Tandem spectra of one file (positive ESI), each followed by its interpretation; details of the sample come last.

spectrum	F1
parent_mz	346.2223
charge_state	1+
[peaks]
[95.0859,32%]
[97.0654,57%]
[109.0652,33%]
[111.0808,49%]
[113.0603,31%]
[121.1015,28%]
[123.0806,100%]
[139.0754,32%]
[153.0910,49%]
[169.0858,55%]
Fragment formulas: 169.0858 C9H13O3+, 97.0654 C6H9O+. C17H32NO6+; most likely C17H28O6 as [M+NH4]+. No structure assigned. Elutes at 399 s.

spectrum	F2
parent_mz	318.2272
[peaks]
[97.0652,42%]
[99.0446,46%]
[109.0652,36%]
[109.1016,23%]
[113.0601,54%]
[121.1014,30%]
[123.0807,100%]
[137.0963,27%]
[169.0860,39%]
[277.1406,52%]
Main product ions: 169.0860 C9H13O3+, 113.0601 C6H9O2+, 109.1016 C8H13+, 109.0652 C7H9O+, 99.0446 C5H7O2+, 97.0652 C6H9O+. Tentative composition C16H32NO5+. Elutes at 405 s.

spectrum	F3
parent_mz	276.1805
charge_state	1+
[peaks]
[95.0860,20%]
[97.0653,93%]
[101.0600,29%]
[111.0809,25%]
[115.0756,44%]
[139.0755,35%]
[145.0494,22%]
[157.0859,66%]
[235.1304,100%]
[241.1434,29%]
Main product ions: 241.1434 C13H21O4+, 157.0859 C8H13O3+, 115.0756 C6H11O2+, 111.0809 C7H11O+, 101.0600 C5H9O2+, 97.0653 C6H9O+. C13H26NO5+; most likely C13H22O5 as [M+NH4]+. No structure assigned. Elutes at 400 s.

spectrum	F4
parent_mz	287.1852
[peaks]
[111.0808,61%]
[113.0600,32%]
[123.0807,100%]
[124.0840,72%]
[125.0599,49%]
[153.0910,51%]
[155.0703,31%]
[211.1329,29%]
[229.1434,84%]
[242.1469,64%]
Main product ions: 229.1434 C12H21O4+, 153.0910 C9H13O2+, 125.0599 C7H9O2+, 111.0808 C7H11O+. C15H27O5+; most likely C15H26O5 as [M+H]+. No structure assigned. Elutes at 393 s.

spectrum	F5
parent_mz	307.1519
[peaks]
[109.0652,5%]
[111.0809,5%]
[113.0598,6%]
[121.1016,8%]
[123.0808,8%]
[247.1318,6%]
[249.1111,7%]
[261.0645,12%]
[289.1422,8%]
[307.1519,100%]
Fragment formulas: 289.1422 C15H22NaO4+, 249.1111 C12H18NaO4+, 247.1318 C13H20NaO3+, 113.0598 C6H9O2+, 111.0809 C7H11O+, 109.0652 C7H9O+. C15H24NaO5+; most likely C15H24O5 as [M+Na]+. No structure assigned. Elutes at 395 s.

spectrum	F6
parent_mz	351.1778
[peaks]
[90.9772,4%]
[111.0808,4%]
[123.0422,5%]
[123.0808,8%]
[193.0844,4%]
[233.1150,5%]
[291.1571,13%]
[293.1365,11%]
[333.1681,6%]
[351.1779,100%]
Peaks explained: 293.1365 C14H22NaO5+, 291.1571 C15H24NaO4+. Tentative composition C17H28NaO6+. Elutes at 409 s.

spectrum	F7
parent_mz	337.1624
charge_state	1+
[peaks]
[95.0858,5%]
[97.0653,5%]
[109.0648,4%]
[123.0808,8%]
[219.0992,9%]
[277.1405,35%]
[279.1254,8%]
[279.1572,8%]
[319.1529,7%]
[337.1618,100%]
Peaks explained: 277.1405 C14H22NaO4+, 219.0992 C11H16NaO3+. C16H26NaO6+; most likely C16H26O6 as [M+Na]+. No structure assigned. Elutes at 392 s.

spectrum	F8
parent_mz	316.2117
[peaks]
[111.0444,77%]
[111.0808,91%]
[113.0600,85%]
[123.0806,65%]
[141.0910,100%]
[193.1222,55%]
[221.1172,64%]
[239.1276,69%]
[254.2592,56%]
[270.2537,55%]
Peaks explained: 239.1276 C13H19O4+, 221.1172 C13H17O3+, 141.0910 C8H13O2+, 113.0600 C6H9O2+, 111.0808 C7H11O+, 111.0444 C6H7O2+. C16H30NO5+; most likely C16H26O5 as [M+NH4]+. No structure assigned. Elutes at 408 s.

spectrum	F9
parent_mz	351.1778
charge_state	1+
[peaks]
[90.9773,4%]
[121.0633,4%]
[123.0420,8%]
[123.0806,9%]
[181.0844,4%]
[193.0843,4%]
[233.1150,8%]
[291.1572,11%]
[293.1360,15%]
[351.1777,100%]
Main product ions: 293.1360 C14H22NaO5+, 291.1572 C15H24NaO4+, 233.1150 C12H18NaO3+, 181.0844 C8H14NaO3+, 123.0420 C5H8NaO2+, 121.0633 C6H10NaO+. Tentative composition C17H28NaO6+. Elutes at 400 s.

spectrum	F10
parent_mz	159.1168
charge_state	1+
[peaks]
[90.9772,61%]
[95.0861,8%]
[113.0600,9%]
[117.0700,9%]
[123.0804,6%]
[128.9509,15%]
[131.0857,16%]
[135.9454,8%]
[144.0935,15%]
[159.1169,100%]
Fragments: 131.0857 C10H11+, 117.0700 C9H9+, 95.0861 C7H11+. Tentative composition C12H15+. Elutes at 408 s.

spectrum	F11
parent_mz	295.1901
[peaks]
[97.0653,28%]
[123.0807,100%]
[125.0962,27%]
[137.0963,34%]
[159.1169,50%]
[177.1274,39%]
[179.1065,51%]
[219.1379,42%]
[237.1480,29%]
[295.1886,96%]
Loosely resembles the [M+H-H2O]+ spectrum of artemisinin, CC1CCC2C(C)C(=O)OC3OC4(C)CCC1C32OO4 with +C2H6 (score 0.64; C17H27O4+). Candidate ion formulas, none certain: C17H27O4+ (77% of fragment height). Top candidate: [M+H]+ of C17H26O4. Fragments with one fitting formula: 159.1169 C12H15+, 125.0962 C8H13O+, 97.0653 C6H9O+. Elutes at 408 s.

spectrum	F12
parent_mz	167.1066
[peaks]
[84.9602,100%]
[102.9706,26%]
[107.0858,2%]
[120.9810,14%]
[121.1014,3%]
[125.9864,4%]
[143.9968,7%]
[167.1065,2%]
Tentative composition C10H15O2+. Much of the strong signal is not assigned to this ion. Elutes at 397 s.

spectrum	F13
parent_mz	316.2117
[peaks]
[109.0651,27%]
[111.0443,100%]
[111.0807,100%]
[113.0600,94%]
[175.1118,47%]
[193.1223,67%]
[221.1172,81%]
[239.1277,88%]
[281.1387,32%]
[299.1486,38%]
Fragments: 239.1277 C13H19O4+, 221.1172 C13H17O3+, 113.0600 C6H9O2+, 111.0807 C7H11O+, 111.0443 C6H7O2+, 109.0651 C7H9O+. C16H30NO5+; most likely C16H26O5 as [M+NH4]+. No structure assigned. Elutes at 402 s.

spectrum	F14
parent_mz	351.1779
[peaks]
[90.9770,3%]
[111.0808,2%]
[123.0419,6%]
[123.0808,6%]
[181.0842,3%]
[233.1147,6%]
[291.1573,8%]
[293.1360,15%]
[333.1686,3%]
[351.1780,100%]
Main product ions: 293.1360 C14H22NaO5+, 291.1573 C15H24NaO4+, 233.1147 C12H18NaO3+, 123.0419 C5H8NaO2+. Tentative composition C17H28NaO6+. Elutes at 393 s.

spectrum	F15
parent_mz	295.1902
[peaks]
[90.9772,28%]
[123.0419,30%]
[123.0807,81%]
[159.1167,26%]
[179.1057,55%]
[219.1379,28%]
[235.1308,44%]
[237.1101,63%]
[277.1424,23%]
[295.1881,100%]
Tentative composition C17H27O4+. A better scan would help confirm this. Elutes at 395 s.

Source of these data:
Instrument: Q Exactive
Sample: method: IODA acquisition, positive mode; run type: blank
Title: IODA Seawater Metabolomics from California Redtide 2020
